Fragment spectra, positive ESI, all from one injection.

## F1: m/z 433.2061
83.050[7] <C5H7O+>
111.044[16] <C6H7O2+>
127.075[5] <C7H11O2+>
129.055[4]
155.070[100]
156.074[10]
173.081[22] <C8H13O4+>
217.107[14] <C10H17O5+>
389.180[8] <C18H29O9+ (C2H4O lost)>
433.206[28] <C20H33O10+ (precursor)>
What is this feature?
[M+H]+ of C20H32O10; best candidate, uncertain: 1,4,7,14,17,20-hexaoxacyclohexacosane-8,13,21,26-tetrone, O=C1CCCCC(=O)OCCOCCOC(=O)CCCCC(=O)OCCOCCO1. Likely class: Carboxylic acids and derivatives. Retention 7.9 min.
Candidates for C20H32O10 [M+H]+, with the chance of each: 1,4,7,14,17,20-hexaoxacyclohexacosane-8,13,21,26-tetrone, O=C1CCCCC(=O)OCCOCCOC(=O)CCCCC(=O)OCCOCCO1 (67%); other (33%)

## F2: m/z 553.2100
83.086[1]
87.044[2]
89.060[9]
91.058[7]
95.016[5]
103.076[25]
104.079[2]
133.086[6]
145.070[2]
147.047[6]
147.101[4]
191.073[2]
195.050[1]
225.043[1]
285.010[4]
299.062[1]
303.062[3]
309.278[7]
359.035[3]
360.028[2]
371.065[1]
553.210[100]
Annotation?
Fragments with one fitting formula: 89.060 C4H9O2+, 87.044 C4H7O2+, 83.086 C6H11+. Retention 8.0 min.

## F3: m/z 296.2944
81.070[8] <C6H9+>
83.086[16] <C6H11+>
85.102[9] <C6H13+>
89.060[23]
95.086[10] <C7H11+>
97.102[16] <C7H13+ (C12H25NO lost)>
100.076[14] <C5H10NO+ (C14H28 lost)>
103.076[29]
109.101[7] <C8H13+ (C11H25NO lost)>
111.117[8] <C8H15+ (C11H23NO lost)>
114.091[18] <C6H12NO+ (C13H26 lost)>
121.101[7] <C9H13+ (C10H25NO lost)>
128.107[19] <C7H14NO+ (C12H24 lost)>
133.086[11]
135.117[7] <C10H15+ (C9H23NO lost)>
142.122[12] <C8H16NO+ (C11H22 lost)>
147.101[5]
149.134[6] <C11H17+ (C8H21NO lost)>
156.138[8] <C9H18NO+ (C10H20 lost)>
186.221[17] <C12H28N+ (C7H10O lost)>
247.241[5] <C18H31+ (CH7NO lost)>
296.294[100] <C19H38NO+ (precursor)>
Annotation?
C19H38NO+; most likely C19H37NO as [M+H]+. No structure assigned. Retention 8.0 min.

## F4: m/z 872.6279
83.086[3]
87.045[4]
89.060[27] <C4H9O2+>
95.086[3]
103.076[14] <C5H11O2+>
133.086[16]
177.112[4] <C8H17O4+>
309.278[100] <C20H37O2+>
310.282[23]
What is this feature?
C44H90NO15+; most likely C44H86O15 as [M+NH4]+. No structure assigned. Retention 8.1 min.
Candidates for C44H86O15 [M+NH4]+, with the chance of each: CCCCCCCCC=CCCCCCCCC(=O)OCCOCCOCCOCCOCCOCCOCCOCCOCCOCCOCCOCCOCCO (in silico) (21%); other (79%)

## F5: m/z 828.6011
87.044[3]
89.060[26] <C4H9O2+>
95.086[3]
103.076[13] <C5H11O2+>
133.086[16]
147.101[3]
177.112[4]
309.278[100] <C20H37O2+>
310.282[23]
Annotation?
[M+NH4]+ of C42H82O14; a weak lead is CCCCCCCCC=CCCCCCCCC(=O)OCCOCCOCCOCCOCCOCCOCCOCCOCCOCCOCCOCCO or something close to it. Retention 8.1 min.
Candidates for C42H82O14 [M+NH4]+, with the chance of each: CCCCCCCCC=CCCCCCCCC(=O)OCCOCCOCCOCCOCCOCCOCCOCCOCCOCCOCCOCCO (68%); other (32%)

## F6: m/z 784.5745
83.086[3]
87.044[3]
89.060[25] <C4H9O2+>
95.086[3]
103.076[25] <C5H11O2+>
133.086[15]
147.101[5] <C7H15O3+>
177.112[4]
309.278[100] <C20H37O2+>
310.282[24]
Annotation?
C40H82NO13+; most likely C40H78O13 as [M+NH4]+. No structure assigned. Retention 8.1 min.
Candidates for C40H78O13 [M+NH4]+, with the chance of each: CCCCCCCCC=CCCCCCCCC(=O)OCCOCCOCCOCCOCCOCCOCCOCCOCCOCCOCCO (in silico) (11%); other (89%)

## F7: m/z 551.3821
83.087[6] <C6H11+>
89.060[9]
91.059[3]
95.017[3]
103.076[30] <C5H11O2+>
133.086[5]
147.047[4]
147.102[5] <C7H15O3+>
149.073[4] <C8H9N2O+>
225.042[4]
281.248[6]
387.300[8]
388.311[3]
405.310[15]
406.315[9] <C28H40NO+ (C4H12NNaO3 lost)>
407.303[29]
408.306[8]
451.204[3]
451.293[92] <C26H40N2NaO3+ (C6H12O lost)>
452.296[29]
453.301[5]
551.381[100] <C32H52N2NaO4+ (precursor)>
What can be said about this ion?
Tentative composition C32H52N2NaO4+. This ion alone may not settle the call. Retention 8.2 min.

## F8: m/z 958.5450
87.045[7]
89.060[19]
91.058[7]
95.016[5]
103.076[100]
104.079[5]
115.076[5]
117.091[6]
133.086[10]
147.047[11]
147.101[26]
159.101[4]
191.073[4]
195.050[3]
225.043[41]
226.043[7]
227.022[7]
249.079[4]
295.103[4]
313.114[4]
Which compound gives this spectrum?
Fragments with one fitting formula: 89.060 C4H9O2+, 87.045 C4H7O2+. Retention 8.2 min.

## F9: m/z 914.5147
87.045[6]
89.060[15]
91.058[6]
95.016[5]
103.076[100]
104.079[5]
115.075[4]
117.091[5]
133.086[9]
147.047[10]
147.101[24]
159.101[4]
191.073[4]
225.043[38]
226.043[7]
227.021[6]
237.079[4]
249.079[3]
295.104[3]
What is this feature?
Fragments with one fitting formula: 89.060 C4H9O2+, 87.045 C4H7O2+. Retention 8.3 min.

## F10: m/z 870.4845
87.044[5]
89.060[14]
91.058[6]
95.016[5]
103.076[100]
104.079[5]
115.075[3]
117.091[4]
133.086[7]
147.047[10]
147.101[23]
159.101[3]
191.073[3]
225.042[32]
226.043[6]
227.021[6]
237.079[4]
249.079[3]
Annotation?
Fragments with one fitting formula: 89.060 C4H9O2+, 87.044 C4H7O2+. Retention 8.3 min.

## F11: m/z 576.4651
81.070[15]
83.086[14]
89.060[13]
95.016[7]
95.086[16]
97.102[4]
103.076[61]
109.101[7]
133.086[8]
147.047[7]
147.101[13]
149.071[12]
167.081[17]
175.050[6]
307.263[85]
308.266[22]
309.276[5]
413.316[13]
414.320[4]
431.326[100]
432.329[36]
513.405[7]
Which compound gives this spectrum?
Fragments with one fitting formula: 89.060 C4H9O2+, 83.086 C6H11+. Retention 8.4 min.

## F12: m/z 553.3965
89.060[6]
95.016[5]
103.076[34] <C5H11O2+>
133.086[4]
147.047[4]
147.101[6] <C7H15O3+>
225.042[3]
409.318[7]
453.308[100] <C26H42N2NaO3+ (C6H12O lost)>
454.312[33]
455.314[3]
553.397[99] <C32H54N2NaO4+ (precursor)>
Best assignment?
C32H54N2NaO4+; most likely C32H54N2O4 as [M+Na]+. No structure assigned. This ion alone may not settle the call. Retention 8.4 min.

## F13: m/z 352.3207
81.070[4] <C6H9+>
83.086[6] <C6H11+>
88.076[100] <C4H10NO+>
89.079[5]
95.016[6]
95.086[6] <C7H11+>
97.102[5] <C7H13+>
103.076[5] <C5H11O2+>
109.101[5] <C8H13+>
114.055[8] <C5H8NO2+>
121.101[3]
352.320[74] <C22H42NO2+ (precursor)>
Best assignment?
[M+H]+ of C22H41NO2; a weak lead is 1-morpholin-4-yloctadec-9-en-1-one, CCCCCCCCC=CCCCCCCCC(=O)N1CCOCC1 or something close to it. Retention 8.5 min.
Candidates for C22H41NO2 [M+H]+, with the chance of each: 1-morpholin-4-yloctadec-9-en-1-one, CCCCCCCCC=CCCCCCCCC(=O)N1CCOCC1 (53%); other (47%)

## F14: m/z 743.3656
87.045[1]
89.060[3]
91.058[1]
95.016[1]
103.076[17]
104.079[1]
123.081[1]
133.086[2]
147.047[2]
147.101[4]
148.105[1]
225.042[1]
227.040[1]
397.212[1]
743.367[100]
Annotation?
Fragments with one fitting formula: 89.060 C4H9O2+, 87.045 C4H7O2+. Retention 8.5 min.

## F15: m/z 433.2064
83.050[7] <C5H7O+>
111.044[14] <C6H7O2+>
127.075[4] <C7H11O2+>
129.055[4] <C6H9O3+>
155.070[100]
156.073[10]
173.081[22] <C8H13O4+>
217.107[16] <C10H17O5+>
389.180[8] <C18H29O9+ (C2H4O lost)>
433.206[34] <C20H33O10+ (precursor)>
Best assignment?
[M+H]+ of C20H32O10; best candidate, uncertain: 1,4,7,14,17,20-hexaoxacyclohexacosane-8,13,21,26-tetrone, O=C1CCCCC(=O)OCCOCCOC(=O)CCCCC(=O)OCCOCCO1. Likely class: Carboxylic acids and derivatives. Retention 8.5 min.
Candidates for C20H32O10 [M+H]+, with the chance of each: 1,4,7,14,17,20-hexaoxacyclohexacosane-8,13,21,26-tetrone, O=C1CCCCC(=O)OCCOCCOC(=O)CCCCC(=O)OCCOCCO1 (67%); other (33%)

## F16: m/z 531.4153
81.070[3]
83.086[16] <C6H11+>
95.086[4]
97.102[6] <C7H13+>
103.076[17] <C5H11O2+>
123.092[6] <C7H11N2+>
149.071[23] <C8H9N2O+>
167.081[32] <C8H11N2O2+>
175.050[12] <C9H7N2O2+>
231.112[5] <C13H15N2O2+>
245.128[6] <C14H17N2O2+>
259.144[5] <C15H19N2O2+>
273.159[3]
287.175[3]
307.268[4]
387.336[10] <C25H43N2O+ (C7H12O3 lost)>
388.340[4]
413.316[23] <C26H41N2O2+ (C6H14O2 lost)>
414.318[8]
431.326[100] <C26H43N2O3+ (C6H12O lost)>
432.329[34]
433.332[4]
What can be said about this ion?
C32H55N2O4+; most likely C32H54N2O4 as [M+H]+. No structure assigned. Retention 8.5 min.

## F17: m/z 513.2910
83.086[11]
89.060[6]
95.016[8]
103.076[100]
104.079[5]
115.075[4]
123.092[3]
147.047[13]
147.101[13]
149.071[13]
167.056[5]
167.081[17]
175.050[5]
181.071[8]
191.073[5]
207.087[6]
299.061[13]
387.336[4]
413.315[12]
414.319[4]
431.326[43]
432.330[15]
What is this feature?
Fragments with one fitting formula: 89.060 C4H9O2+, 83.086 C6H11+. Retention 8.6 min.

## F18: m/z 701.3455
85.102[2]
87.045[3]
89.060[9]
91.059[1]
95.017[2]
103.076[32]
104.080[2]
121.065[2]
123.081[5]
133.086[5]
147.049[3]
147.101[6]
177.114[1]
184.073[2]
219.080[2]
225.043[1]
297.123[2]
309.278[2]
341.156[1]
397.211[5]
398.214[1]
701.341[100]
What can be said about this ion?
Fragments with one fitting formula: 89.060 C4H9O2+, 87.045 C4H7O2+, 85.102 C6H13+. Retention 8.6 min.

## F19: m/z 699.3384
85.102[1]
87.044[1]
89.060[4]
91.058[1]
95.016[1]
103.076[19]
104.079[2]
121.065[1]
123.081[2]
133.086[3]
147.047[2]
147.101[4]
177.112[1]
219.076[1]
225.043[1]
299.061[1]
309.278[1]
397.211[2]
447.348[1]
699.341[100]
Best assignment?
Fragments with one fitting formula: 89.060 C4H9O2+, 87.044 C4H7O2+. Retention 8.6 min.

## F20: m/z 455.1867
89.060[1] <C4H9O2+>
95.016[1]
103.076[13] <C5H11O2+>
104.080[1]
147.047[1]
147.102[1] <C7H15O3+>
223.063[1]
225.042[4] <C10H9O6+>
226.047[1]
227.025[1]
237.079[6] <C12H13O5+>
238.079[1]
249.082[1]
251.062[1]
255.093[1]
299.066[1]
455.188[100] <C20H32NaO10+ (precursor)>
Identity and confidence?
[M+Na]+ of C20H32O10; best candidate, uncertain: 1,4,7,14,17,20-hexaoxacyclohexacosane-8,13,21,26-tetrone, O=C1CCCCC(=O)OCCOCCOC(=O)CCCCC(=O)OCCOCCO1. Likely class: Carboxylic acids and derivatives. This ion alone may not settle the call. Retention 8.7 min.

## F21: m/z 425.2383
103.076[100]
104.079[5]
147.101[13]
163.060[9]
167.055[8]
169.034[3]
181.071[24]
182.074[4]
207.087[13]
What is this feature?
Formula candidates: C19H37O10+ (score 0.51, explains 88%). Top candidate: [M+H]+ of C19H36O10. Under C19H37O10+: main product ions: 207.087 C8H15O6+, 181.071 C6H13O6+, 167.055 C5H11O6+, 163.060 C6H11O5+, 147.101 C7H15O3+, 103.076 C5H11O2+. Retention 8.7 min.

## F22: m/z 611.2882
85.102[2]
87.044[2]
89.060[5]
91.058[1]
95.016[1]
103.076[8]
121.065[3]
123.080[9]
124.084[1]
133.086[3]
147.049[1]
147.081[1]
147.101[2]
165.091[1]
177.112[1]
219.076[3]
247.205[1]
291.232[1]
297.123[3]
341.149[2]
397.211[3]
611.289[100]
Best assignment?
Fragments with one fitting formula: 89.060 C4H9O2+, 87.044 C4H7O2+, 85.102 C6H13+. Retention 8.7 min.

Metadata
Sample origin: Homo sapiens
MS platform: Q Exactive
Study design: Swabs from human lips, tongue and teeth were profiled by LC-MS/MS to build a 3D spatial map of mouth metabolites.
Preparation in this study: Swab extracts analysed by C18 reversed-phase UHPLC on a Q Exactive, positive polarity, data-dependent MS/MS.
Method: C18 RP-UHPLC, Q Exactive, positive mode
Material: mouth swab
Title: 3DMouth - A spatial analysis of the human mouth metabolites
